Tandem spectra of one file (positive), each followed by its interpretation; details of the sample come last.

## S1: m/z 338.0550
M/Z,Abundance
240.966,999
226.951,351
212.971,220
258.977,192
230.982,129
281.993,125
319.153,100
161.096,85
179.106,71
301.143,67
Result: Reads as inorganic or metal-containing ion. This scan alone may not settle the call. (p = 0.78). tR 4.1 min.

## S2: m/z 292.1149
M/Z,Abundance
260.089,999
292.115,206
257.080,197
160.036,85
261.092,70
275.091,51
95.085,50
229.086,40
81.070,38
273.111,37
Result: Likely formula C13H19NO5 ([M+Na]+, ion C13H19NNaO5+). This scan alone may not settle the call. (p = 0.76). tR 4.1 min.
Annotated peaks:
292.115: C13H19NNaO5+ (precursor)
260.089: C12H15NNaO4+ (CH4O lost)
160.036: C7H7NNaO2+
95.085: C7H11+

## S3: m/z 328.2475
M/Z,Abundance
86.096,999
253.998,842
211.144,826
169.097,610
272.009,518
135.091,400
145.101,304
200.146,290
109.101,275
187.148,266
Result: Tentative composition C18H34NO4+. (p = 0.81). tR 4.1 min.
Annotated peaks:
145.101: C11H13+
109.101: C8H13+

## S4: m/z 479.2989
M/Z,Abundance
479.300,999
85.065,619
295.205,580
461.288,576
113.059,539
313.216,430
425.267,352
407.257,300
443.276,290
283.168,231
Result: Likely formula C27H42O7 ([M+H]+, ion C27H43O7+). (p = 0.86). tR 4.1 min.
Annotated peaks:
479.300: C27H43O7+ (precursor)
461.288: C27H41O6+ (H2O lost)
425.267: C27H37O4+ (3 H2O lost)
407.257: C27H35O3+ (H8O4 lost)
313.216: C21H29O2+
113.059: C6H9O2+
85.065: C5H9O+

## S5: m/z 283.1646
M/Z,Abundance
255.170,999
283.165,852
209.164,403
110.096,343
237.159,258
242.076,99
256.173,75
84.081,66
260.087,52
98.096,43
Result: Likely formula C14H22N2O4 ([M+H]+, ion C14H23N2O4+). Likely class: Carboxylic acids and derivatives. (p = 0.86). tR 4.1 min.
Annotated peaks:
283.165: C14H23N2O4+ (precursor)
255.170: C13H23N2O3+ (CO lost)
237.159: C13H21N2O2+ (CH2O2 lost)
209.164: C12H21N2O+ (C2H2O3 lost)
110.096: C7H12N+
98.096: C6H12N+
84.081: C5H10N+

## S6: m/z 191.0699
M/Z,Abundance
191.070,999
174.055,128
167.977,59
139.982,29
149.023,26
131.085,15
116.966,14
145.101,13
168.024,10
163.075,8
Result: Reads as calcium adduct ion (CaC5H15N2O3+). (p = 0.57). tR 4.1 min.

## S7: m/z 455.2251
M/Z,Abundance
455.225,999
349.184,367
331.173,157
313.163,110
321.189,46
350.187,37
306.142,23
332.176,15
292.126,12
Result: [M+Na]+ of C22H32N4O5; a weak lead is CC(C)CC1NC(=O)C(C)N(C)C(=O)CNC(=O)C(C(O)c2ccccc2)N(C)C1=O or something close to it. (p = 0.52). tR 4.1 min.
Chance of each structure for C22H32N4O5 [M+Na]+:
CC(C)CC1NC(=O)C(C)N(C)C(=O)CNC(=O)C(C(O)c2ccccc2)N(C)C1=O: 52%
something else: 48%
Annotated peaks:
455.225: C22H32N4NaO5+ (precursor)
349.184: C15H26N4NaO4+
331.173: C15H24N4NaO3+
321.189: C14H26N4NaO3+
313.163: C15H22N4NaO2+
306.142: C13H21N3NaO4+

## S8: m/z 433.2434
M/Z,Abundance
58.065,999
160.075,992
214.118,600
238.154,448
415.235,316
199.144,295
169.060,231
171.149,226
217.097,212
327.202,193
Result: [M+H]+ of C22H32N4O5; a weak lead is CC(C)CC1NC(=O)C(C)N(C)C(=O)CNC(=O)C(C(O)c2ccccc2)N(C)C1=O or something close to it. Likely class: Carboxylic acids and derivatives. (p = 0.66). tR 4.2 min.
Chance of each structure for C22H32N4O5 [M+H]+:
CC(C)CC1NC(=O)C(C)N(C)C(=O)CNC(=O)C(C(O)c2ccccc2)N(C)C1=O: 66%
something else: 34%
Annotated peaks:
327.202: C15H27N4O4+
238.154: C12H20N3O2+
217.097: C12H13N2O2+
214.118: C9H16N3O3+
199.144: C10H19N2O2+
171.149: C9H19N2O+
169.060: C7H9N2O3+
160.075: C10H10NO+
58.065: C3H8N+

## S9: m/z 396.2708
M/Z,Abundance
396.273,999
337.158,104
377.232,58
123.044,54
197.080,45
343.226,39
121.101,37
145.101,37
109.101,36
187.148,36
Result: Likely formula C20H39NO5 ([M+Na]+, ion C20H39NNaO5+). Another ion of the same compound would help confirm this. (p = 0.86). tR 4.2 min.
Annotated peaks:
396.273: C20H39NNaO5+ (precursor)
197.080: C10H13O4+
187.148: C14H19+
145.101: C11H13+
123.044: C7H7O2+
109.101: C8H13+

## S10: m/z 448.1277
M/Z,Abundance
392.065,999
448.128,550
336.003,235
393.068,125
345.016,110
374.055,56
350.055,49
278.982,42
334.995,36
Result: Reads as metal adduct ion. (p = 0.50). tR 4.2 min.

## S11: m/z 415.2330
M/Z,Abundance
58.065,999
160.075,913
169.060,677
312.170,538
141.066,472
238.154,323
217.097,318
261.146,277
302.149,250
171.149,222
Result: [M+H]+ of C22H30N4O4; a weak lead is Tentoxin, CC(C)CC1NC(=O)C(C)N(C)C(=O)CNC(=O)C(=Cc2ccccc2)N(C)C1=O or something close to it. Likely class: Carboxylic acids and derivatives. (p = 0.67). tR 4.2 min.
Chance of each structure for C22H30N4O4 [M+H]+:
Tentoxin, CC(C)CC1NC(=O)C(C)N(C)C(=O)CNC(=O)C(=Cc2ccccc2)N(C)C1=O: 67%
something else: 33%
Annotated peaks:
312.170: C18H22N3O2+
302.149: C16H20N3O3+
261.146: C14H19N3O2+•
238.154: C12H20N3O2+
217.097: C12H13N2O2+
171.149: C9H19N2O+
169.060: C7H9N2O3+
160.075: C10H10NO+
141.066: C6H9N2O2+
58.065: C3H8N+

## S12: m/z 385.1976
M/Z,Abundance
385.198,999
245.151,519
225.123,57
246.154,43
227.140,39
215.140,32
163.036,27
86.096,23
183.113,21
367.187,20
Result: Likely formula C21H30O5 ([M+Na]+, ion C21H30NaO5+). (p = 0.83). tR 4.2 min.
Chance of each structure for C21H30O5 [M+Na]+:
Talarolutin A, CC1CC(=O)C2=C(O1)OC1(C)CCC3C(C)(C)C(O)CC(=O)C3(C)C1C2: 9%
CC1CC(=O)C2=C(O1)OC1(C)CCC3(O)C(C)(C)CCC(=O)C3(C)C1C2: 6%
something else: 85%
Annotated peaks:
385.198: C21H30NaO5+ (precursor)
245.151: C14H22NaO2+
227.140: C14H20NaO+
215.140: C13H20NaO+
163.036: C7H8NaO3+

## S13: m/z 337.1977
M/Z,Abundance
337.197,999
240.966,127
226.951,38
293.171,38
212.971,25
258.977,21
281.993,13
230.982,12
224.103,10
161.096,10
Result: Tentative composition C15H25N6O3+. This scan alone may not settle the call. tR 4.2 min.

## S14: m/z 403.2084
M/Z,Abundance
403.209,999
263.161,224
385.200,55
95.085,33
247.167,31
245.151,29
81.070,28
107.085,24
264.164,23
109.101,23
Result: Likely formula C21H32O6 ([M+Na]+, ion C21H32NaO6+). (p = 0.84). tR 4.2 min.
Annotated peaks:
403.209: C21H32NaO6+ (precursor)
263.161: C14H24NaO3+
247.167: C14H24NaO2+
245.151: C14H22NaO2+
109.101: C8H13+
107.085: C8H11+
95.085: C7H11+
81.070: C6H9+

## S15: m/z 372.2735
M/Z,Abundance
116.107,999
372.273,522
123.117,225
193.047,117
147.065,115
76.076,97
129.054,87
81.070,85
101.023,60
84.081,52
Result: Likely formula C20H37NO5 ([M+H]+, ion C20H38NO5+). Likely class: Fatty Acyls. (p = 0.89). tR 4.2 min.
Chance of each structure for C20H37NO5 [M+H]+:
CCOC(=O)CCCCC(=O)OC1CC(C)(C)N(CCOC)C(C)(C)C1 (in silico): 13%
something else: 87%
Annotated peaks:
372.273: C20H38NO5+ (precursor)
147.065: C6H11O4+
129.054: C6H9O3+
123.117: C9H15+
116.107: C6H14NO+
101.023: C4H5O3+
84.081: C5H10N+
81.070: C6H9+
76.076: C3H10NO+

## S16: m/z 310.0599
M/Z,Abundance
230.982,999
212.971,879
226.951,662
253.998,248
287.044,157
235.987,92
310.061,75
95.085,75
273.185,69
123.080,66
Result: Reads as inorganic or metal-containing ion. (p = 0.80). tR 4.3 min.

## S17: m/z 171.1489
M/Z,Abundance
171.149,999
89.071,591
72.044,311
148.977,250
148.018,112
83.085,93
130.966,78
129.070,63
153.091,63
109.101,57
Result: [M+H]+ of C9H18N2O; a weak lead is 3-Cyclohexyl-1,1-dimethylurea, CN(C)C(=O)NC1CCCCC1 or something close to it. (p = 0.56). tR 4.3 min.
Chance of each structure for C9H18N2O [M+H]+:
3-Cyclohexyl-1,1-dimethylurea, CN(C)C(=O)NC1CCCCC1: 47%
something else: 53%
Annotated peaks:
171.149: C9H19N2O+ (precursor)
109.101: C8H13+ (CH6N2O lost)
89.071: C3H9N2O+ (C6H10 lost)
83.085: C6H11+ (C3H8N2O lost)
72.044: C3H6NO+ (C6H13N lost)

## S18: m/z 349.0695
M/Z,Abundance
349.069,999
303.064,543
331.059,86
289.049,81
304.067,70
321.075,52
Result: Likely formula C20H12O6 ([M+H]+, ion C20H13O6+). (p = 0.86). tR 4.3 min.
Chance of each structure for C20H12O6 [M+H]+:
O=c1ccc2c3c4c(c(O)cc3c3ccc(O)c1c3-2)C(O)C1OC1C=4O: 18%
Daldinone B, O=C1C(O)c2c(O)cc3c(c2C2OC12)-c1ccc(O)c2c(O)ccc-3c12: 4%
Altertoxin III, O=C1c2c(O)ccc3c2C(c2ccc(O)c4c2C3C2OC2C4=O)C2OC12: 4%
O=C1c2c(O)ccc3c2C(C2OC12)C1c2c-3ccc(O)c2C(=O)C2OC21 (in silico): 4%
something else: 70%
Annotated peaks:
349.069: C20H13O6+ (precursor)
331.059: C20H11O5+ (H2O lost)
321.075: C19H13O5+ (CO lost)
303.064: C19H11O4+ (CH2O2 lost)

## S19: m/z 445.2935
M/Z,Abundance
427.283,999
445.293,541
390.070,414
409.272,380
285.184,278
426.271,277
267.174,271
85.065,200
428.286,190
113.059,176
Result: Likely formula C27H40O5 ([M+H]+, ion C27H41O5+). Likely class: Steroids and steroid derivatives. (p = 0.81). tR 4.3 min.
Annotated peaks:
445.293: C27H41O5+ (precursor)
427.283: C27H39O4+ (H2O lost)
409.272: C27H37O3+ (2 H2O lost)
285.184: C19H25O2+
267.174: C19H23O+
113.059: C6H9O2+
85.065: C5H9O+

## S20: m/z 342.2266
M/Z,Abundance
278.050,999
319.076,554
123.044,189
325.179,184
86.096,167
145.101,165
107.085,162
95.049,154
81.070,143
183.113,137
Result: Composition C18H32NO5+; not identified further. This scan alone may not settle the call. Much of the strong signal is not assigned to this ion. tR 4.3 min.

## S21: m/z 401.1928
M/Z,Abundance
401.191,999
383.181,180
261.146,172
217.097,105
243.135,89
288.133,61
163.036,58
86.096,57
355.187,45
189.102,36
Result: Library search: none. No confident formula. Precursor loses H2O to 383.181, CH2O2 to 355.187. Fragments with one fitting formula: 86.096 C5H12N+. tR 4.3 min.

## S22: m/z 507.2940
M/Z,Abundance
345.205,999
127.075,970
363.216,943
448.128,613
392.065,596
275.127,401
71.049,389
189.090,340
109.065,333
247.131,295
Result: Tentative composition C28H43O8+. (p = 0.81). tR 4.3 min.
Annotated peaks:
363.216: C21H31O5+
345.205: C21H29O4+
275.127: C16H19O4+
189.090: C12H13O2+
127.075: C7H11O2+
109.065: C7H9O+
71.049: C4H7O+

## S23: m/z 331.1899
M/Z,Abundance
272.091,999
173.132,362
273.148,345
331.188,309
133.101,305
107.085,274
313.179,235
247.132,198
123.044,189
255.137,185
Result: Composition C20H27O4+; not identified further. (p = 1.00). tR 4.3 min.
Annotated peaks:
331.188: C20H27O4+ (precursor)
313.179: C20H25O3+ (H2O lost)
273.148: C17H21O3+ (C3H6O lost)
255.137: C17H19O2+ (C3H8O2 lost)
247.132: C15H19O3+ (C5H8O lost)
173.132: C13H17+
133.101: C10H13+
123.044: C7H7O2+
107.085: C8H11+

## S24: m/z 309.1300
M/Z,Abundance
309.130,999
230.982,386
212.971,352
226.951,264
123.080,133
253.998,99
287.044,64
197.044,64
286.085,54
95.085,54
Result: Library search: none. No confident formula. Fragments with one fitting formula: 123.080 C8H11O+, 95.085 C7H11+. tR 4.3 min.

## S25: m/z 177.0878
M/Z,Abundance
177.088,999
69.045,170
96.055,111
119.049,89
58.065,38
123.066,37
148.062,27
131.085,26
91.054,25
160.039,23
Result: Tentative composition C7H9N6+. (p = 0.81). tR 4.4 min.
Annotated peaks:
177.088: C7H9N6+ (precursor)
148.062: C6H6N5+ (CH3N lost)
123.066: C5H7N4+ (C2H2N2 lost)
96.055: C4H6N3+ (C3H3N3 lost)
69.045: C3H5N2+

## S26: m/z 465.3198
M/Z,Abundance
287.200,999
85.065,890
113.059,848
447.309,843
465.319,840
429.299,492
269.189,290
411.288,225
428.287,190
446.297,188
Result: Composition C27H45O6+; not identified further. This scan alone may not settle the call. (p = 0.97). tR 4.4 min.
Annotated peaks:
465.319: C27H45O6+ (precursor)
447.309: C27H43O5+ (H2O lost)
429.299: C27H41O4+ (2 H2O lost)
411.288: C27H39O3+ (3 H2O lost)
287.200: C19H27O2+
113.059: C6H9O2+
85.065: C5H9O+

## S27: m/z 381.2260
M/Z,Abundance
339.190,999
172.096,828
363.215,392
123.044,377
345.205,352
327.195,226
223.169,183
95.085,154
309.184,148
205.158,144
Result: Likely formula C21H32O6 ([M+H]+, ion C21H33O6+). (p = 0.80). tR 4.4 min.
Annotated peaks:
363.215: C21H31O5+ (H2O lost)
345.205: C21H29O4+ (2 H2O lost)
327.195: C21H27O3+ (3 H2O lost)
309.184: C21H25O2+ (H8O4 lost)
223.169: C14H23O2+
205.158: C14H21O+
123.044: C7H7O2+
95.085: C7H11+

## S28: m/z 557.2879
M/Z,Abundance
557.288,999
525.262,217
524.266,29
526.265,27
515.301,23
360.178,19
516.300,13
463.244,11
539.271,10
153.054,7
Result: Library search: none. Candidate ion formulas, none certain: C27H45N2O8S+ 0.30. Precursor loses CH4O to 525.262. tR 4.4 min.

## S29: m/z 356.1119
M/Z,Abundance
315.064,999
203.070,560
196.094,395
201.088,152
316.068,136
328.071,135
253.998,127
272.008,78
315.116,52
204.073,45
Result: Composition C19H18NO6+; not identified further. This scan alone may not settle the call. Much of the strong signal is not assigned to this ion. tR 4.4 min.

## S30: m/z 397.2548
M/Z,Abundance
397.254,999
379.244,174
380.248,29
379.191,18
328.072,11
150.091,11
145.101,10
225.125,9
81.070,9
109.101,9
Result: Tentative composition C20H38NaO6+. (p = 0.51). tR 4.4 min.
Annotated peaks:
397.254: C20H38NaO6+ (precursor)
379.244: C20H36NaO5+ (H2O lost)
145.101: C11H13+
109.101: C8H13+
81.070: C6H9+

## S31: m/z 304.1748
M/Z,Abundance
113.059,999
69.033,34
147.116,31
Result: Likely formula C14H22O6 ([M+NH4]+, ion C14H26NO6+). Likely class: Carboxylic acids and derivatives. (p = 0.88). tR 4.4 min.
Chance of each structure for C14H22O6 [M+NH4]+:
C=C(C)C(=O)OCCOCCOCCOC(=O)C(=C)C: 60%
something else: 40%
Annotated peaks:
113.059: C6H9O2+

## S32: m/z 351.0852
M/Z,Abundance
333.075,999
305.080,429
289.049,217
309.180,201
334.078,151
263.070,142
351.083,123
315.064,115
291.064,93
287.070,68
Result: Likely formula C20H14O6 ([M+H]+, ion C20H15O6+). (p = 0.85). tR 4.4 min.
Chance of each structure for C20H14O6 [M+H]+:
Stemphyltoxin II, O=C1CCC2(O)c3c(ccc(O)c31)-c1ccc(O)c3c1C2C1OC1C3=O: 15%
Alteichin, O=C1CC(O)C2c3c(ccc(O)c31)-c1ccc(O)c3c1C2(O)C=CC3=O: 11%
O=C1CCc2c3c4c(c(O)ccc4c4ccc(O)c1c24)C(=O)C(O)C3O: 6%
something else: 68%
Annotated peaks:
351.083: C20H15O6+ (precursor)
333.075: C20H13O5+ (H2O lost)
315.064: C20H11O4+ (2 H2O lost)
305.080: C19H13O4+ (CH2O2 lost)
291.064: C18H11O4+ (C2H4O2 lost)
287.070: C19H11O3+ (CH2O2 + H2O lost)
263.070: C17H11O3+ (C3H4O3 lost)

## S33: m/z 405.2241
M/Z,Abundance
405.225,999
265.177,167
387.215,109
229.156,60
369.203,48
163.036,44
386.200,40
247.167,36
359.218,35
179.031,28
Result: Likely formula C21H34O6 ([M+Na]+, ion C21H34NaO6+). (p = 0.77). tR 4.4 min.
Annotated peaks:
405.225: C21H34NaO6+ (precursor)
359.218: C20H32NaO4+ (CH2O2 lost)
265.177: C14H26NaO3+
247.167: C14H24NaO2+
229.156: C14H22NaO+
179.031: C7H8NaO4+
163.036: C7H8NaO3+

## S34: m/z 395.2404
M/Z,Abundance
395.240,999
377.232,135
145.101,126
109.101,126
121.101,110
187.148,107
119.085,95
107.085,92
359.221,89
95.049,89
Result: Likely formula C22H34O6 ([M+H]+, ion C22H35O6+). Likely class: Prenol lipids. (p = 0.87). tR 4.4 min.
Chance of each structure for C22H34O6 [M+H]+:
Guignardone W, COC1CC(O)C2=C(CC3C(C(C)=CCC(O)C(C)(C)O)CCC3(C)O2)C1=O: 14%
something else: 86%
Annotated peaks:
395.240: C22H35O6+ (precursor)
377.232: C22H33O5+ (H2O lost)
359.221: C22H31O4+ (2 H2O lost)
187.148: C14H19+
145.101: C11H13+
119.085: C9H11+
109.101: C8H13+
107.085: C8H11+
95.049: C6H7O+

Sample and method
Organism: Alternaria
MS platform: Q Exactive
Study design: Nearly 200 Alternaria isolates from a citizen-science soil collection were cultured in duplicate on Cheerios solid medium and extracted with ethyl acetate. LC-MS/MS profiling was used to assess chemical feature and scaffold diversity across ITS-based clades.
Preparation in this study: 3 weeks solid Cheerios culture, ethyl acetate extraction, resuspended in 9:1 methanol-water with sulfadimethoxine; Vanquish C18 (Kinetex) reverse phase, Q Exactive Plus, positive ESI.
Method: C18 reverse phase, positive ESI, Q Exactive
Material: fungal culture extract
Extract: ethyl acetate
Time: 3 weeks
Title: Chemical and Genetic Fungal Diversity
Accession: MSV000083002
